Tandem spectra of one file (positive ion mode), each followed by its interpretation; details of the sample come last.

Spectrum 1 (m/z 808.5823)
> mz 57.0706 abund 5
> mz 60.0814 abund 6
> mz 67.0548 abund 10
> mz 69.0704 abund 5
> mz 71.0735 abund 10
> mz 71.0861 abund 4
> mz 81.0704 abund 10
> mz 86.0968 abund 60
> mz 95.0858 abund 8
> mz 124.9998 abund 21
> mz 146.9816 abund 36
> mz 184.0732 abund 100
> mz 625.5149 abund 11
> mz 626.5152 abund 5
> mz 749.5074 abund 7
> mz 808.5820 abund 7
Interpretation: Ion formula probably C44H84NNaO8P+. Class: Glycerophospholipids. tR 265 s.
Fragment ions: 57.0706 C4H9+; 60.0814 C3H10N+; 67.0548 C5H7+; 69.0704 C5H9+; 71.0861 C5H11+; 81.0704 C6H9+; 86.0968 C5H12N+; 95.0858 C7H11+; 146.9816 C2H5NaO4P+; 749.5074 C41H75NaO8P+ loss of C3H9N; 808.5820 precursor

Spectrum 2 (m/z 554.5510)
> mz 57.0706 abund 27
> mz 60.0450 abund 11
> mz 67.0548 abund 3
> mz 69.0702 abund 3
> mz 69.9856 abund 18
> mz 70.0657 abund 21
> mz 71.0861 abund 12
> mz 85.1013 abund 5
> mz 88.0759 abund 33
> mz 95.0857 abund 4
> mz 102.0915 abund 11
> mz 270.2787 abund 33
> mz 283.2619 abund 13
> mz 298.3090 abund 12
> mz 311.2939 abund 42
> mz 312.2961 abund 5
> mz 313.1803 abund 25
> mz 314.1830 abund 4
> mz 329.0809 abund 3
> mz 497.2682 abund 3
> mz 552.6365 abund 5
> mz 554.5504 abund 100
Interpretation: Ion formula probably C35H72NO3+. tR 306 s.
Fragment ions: 57.0706 C4H9+; 60.0450 C2H6NO+; 67.0548 C5H7+; 69.0702 C5H9+; 70.0657 C4H8N+; 71.0861 C5H11+; 85.1013 C6H13+; 88.0759 C4H10NO+; 95.0857 C7H11+; 102.0915 C5H12NO+; 270.2787 C17H36NO+; 311.2939 C20H39O2+; 554.5504 precursor

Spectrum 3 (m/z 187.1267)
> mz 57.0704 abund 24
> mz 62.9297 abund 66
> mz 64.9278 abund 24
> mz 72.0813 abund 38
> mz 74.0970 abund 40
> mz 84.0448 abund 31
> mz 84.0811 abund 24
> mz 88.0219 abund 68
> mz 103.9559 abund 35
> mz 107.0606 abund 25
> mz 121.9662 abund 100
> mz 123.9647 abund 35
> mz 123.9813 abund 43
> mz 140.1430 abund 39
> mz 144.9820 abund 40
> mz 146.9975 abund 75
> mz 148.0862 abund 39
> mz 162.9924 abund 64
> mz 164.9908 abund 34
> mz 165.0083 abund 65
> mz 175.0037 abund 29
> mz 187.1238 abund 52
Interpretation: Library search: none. No confident formula. Small ions: 140.1430 C9H18N+, 84.0811 C5H10N+, 74.0970 C4H12N+, 72.0813 C4H10N+, 57.0704 C4H9+. Often a marker: 84.0811 (lysine or pipecolate immonium); isomers are possible. tR 312 s.

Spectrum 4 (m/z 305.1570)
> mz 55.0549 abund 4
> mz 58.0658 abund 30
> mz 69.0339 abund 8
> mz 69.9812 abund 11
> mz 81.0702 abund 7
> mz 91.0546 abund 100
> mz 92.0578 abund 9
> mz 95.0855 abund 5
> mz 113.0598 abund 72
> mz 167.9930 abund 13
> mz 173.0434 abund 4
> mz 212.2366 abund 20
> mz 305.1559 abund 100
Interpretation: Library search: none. No confident formula. Small ions: 91.0546 C7H7+, 81.0702 C6H9+, 69.0339 C4H5O+, 58.0658 C3H8N+. Often a marker: 91.0546 (benzyl or tropylium); isomers are possible. tR 320 s.

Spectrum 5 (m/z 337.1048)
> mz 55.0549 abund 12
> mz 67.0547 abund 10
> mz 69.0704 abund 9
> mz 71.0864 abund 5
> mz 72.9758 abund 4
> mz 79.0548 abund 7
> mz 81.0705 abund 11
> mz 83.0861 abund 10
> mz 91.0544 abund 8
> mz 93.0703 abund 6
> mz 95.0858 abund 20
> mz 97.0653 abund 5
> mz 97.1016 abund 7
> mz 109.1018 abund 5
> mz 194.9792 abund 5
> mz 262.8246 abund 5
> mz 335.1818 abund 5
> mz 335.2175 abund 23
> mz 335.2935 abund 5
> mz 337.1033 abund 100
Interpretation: Ion C18H18NaO5+, likely [M+Na]+ of C18H18O5; structure open. This scan alone may not settle the call. tR 323 s.
Fragment ions: 55.0549 C4H7+; 67.0547 C5H7+; 69.0704 C5H9+; 71.0864 C5H11+; 79.0548 C6H7+; 81.0705 C6H9+; 83.0861 C6H11+; 91.0544 C7H7+; 93.0703 C7H9+; 95.0858 C7H11+; 97.0653 C6H9O+; 97.1016 C7H13+; 109.1018 C8H13+; 337.1033 precursor

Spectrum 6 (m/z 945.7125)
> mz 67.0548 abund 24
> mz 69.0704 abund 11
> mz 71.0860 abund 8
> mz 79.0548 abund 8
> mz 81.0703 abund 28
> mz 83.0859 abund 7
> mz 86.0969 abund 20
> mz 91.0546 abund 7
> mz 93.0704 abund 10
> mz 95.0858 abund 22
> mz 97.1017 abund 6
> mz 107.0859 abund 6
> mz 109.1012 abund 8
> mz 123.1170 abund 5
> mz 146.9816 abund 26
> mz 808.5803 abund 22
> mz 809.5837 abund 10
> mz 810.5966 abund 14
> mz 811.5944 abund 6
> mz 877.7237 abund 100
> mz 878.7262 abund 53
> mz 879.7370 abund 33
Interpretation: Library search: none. No confident formula. Small ions: 123.1170 C9H15+, 109.1012 C8H13+, 107.0859 C8H11+, 97.1017 C7H13+, 95.0858 C7H11+, 93.0704 C7H9+, 91.0546 C7H7+, 86.0969 C5H12N+, 83.0859 C6H11+, 81.0703 C6H9+, 79.0548 C6H7+, 71.0860 C5H11+, 69.0704 C5H9+, 67.0548 C5H7+. tR 328 s.

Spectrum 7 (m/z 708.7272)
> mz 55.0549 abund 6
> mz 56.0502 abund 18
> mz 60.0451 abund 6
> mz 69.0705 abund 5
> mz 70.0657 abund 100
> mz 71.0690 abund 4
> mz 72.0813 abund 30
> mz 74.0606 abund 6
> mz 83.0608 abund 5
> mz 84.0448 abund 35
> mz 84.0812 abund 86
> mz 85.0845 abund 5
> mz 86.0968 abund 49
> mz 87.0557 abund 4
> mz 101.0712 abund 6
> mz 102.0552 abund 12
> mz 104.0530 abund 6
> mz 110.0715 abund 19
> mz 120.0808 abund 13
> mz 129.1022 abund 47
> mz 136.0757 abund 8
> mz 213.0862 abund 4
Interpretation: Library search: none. Formula candidates: C46H94NO3+, score 0.41. Small ions: 120.0808 C8H10N+, 102.0552 C4H8NO2+, 101.0712 C4H9N2O+, 86.0968 C5H12N+, 84.0812 C5H10N+, 84.0448 C4H6NO+, 74.0606 C3H8NO+, 72.0813 C4H10N+, 70.0657 C4H8N+, 60.0451 C2H6NO+, 56.0502 C3H6N+, 55.0549 C4H7+. Often a marker: 86.0968 (leucine or isoleucine immonium), 84.0812 (lysine or pipecolate immonium), 84.0448 (glutamate or glutamine fragment); isomers are possible. tR 358 s.

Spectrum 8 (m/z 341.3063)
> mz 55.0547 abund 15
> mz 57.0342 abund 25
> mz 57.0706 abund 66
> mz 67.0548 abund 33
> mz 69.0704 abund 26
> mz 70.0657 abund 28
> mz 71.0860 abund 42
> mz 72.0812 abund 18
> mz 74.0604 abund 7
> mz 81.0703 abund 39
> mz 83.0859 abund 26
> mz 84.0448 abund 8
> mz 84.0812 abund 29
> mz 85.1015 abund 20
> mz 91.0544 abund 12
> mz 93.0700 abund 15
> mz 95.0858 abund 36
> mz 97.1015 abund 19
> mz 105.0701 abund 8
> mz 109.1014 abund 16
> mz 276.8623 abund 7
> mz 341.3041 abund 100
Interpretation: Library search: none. No confident formula. Small ions: 109.1014 C8H13+, 105.0701 C8H9+, 97.1015 C7H13+, 95.0858 C7H11+, 93.0700 C7H9+, 91.0544 C7H7+, 85.1015 C6H13+, 84.0812 C5H10N+, 84.0448 C4H6NO+, 83.0859 C6H11+, 81.0703 C6H9+, 74.0604 C3H8NO+, 72.0812 C4H10N+, 71.0860 C5H11+, 70.0657 C4H8N+, 69.0704 C5H9+, 67.0548 C5H7+, 57.0706 C4H9+, 57.0342 C3H5O+, 55.0547 C4H7+. Often a marker: 91.0544 (benzyl or tropylium), 84.0812 (lysine or pipecolate immonium), 70.0657 (proline immonium); isomers are possible. tR 360 s.

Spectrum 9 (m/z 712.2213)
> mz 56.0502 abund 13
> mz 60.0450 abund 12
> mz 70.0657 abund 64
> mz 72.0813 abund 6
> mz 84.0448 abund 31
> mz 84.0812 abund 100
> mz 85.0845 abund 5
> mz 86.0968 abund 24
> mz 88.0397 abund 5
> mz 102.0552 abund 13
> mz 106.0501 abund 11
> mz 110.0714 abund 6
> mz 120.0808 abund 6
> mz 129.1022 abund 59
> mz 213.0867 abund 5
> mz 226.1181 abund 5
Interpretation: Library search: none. Formula candidates: C30H38N3O17+, score 0.12. Small ions: 120.0808 C8H10N+, 106.0501 C3H8NO3+, 102.0552 C4H8NO2+, 86.0968 C5H12N+, 84.0812 C5H10N+, 84.0448 C4H6NO+, 72.0813 C4H10N+, 70.0657 C4H8N+, 60.0450 C2H6NO+, 56.0502 C3H6N+. Often a marker: 86.0968 (leucine or isoleucine immonium), 84.0812 (lysine or pipecolate immonium), 84.0448 (glutamate or glutamine fragment); isomers are possible. tR 369 s.

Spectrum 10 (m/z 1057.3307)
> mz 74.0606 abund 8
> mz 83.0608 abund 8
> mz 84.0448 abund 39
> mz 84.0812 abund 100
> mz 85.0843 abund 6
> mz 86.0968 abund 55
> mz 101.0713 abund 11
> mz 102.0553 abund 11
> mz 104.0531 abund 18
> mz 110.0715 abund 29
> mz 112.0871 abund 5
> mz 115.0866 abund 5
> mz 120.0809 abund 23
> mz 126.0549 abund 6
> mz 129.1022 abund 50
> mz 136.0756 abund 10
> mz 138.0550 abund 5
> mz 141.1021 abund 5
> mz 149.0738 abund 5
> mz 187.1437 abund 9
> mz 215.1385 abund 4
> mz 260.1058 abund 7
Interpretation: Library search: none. No confident formula. Small ions: 120.0809 C8H10N+, 102.0553 C4H8NO2+, 101.0713 C4H9N2O+, 86.0968 C5H12N+, 84.0812 C5H10N+, 84.0448 C4H6NO+, 83.0608 C4H7N2+, 74.0606 C3H8NO+. Often a marker: 120.0809 (phenylalanine immonium), 86.0968 (leucine or isoleucine immonium), 84.0812 (lysine or pipecolate immonium); isomers are possible. tR 372 s.

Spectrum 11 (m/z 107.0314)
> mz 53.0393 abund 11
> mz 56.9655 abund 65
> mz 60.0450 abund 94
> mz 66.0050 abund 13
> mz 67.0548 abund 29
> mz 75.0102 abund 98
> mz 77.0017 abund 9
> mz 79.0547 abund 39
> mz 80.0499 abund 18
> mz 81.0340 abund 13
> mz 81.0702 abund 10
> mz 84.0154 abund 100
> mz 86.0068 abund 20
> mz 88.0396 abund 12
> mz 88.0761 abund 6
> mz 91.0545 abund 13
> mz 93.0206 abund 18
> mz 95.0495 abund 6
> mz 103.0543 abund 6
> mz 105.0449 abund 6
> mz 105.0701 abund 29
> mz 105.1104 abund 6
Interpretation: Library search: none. No confident formula. tR 405 s.

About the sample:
Sample origin: Mus musculus
MS platform: Q Exactive Plus
Material: large intestine tissue
Time: 10 days of treatment
Treatment: none (uninfected)
Health: uninfected
Intestine segment position: A
Data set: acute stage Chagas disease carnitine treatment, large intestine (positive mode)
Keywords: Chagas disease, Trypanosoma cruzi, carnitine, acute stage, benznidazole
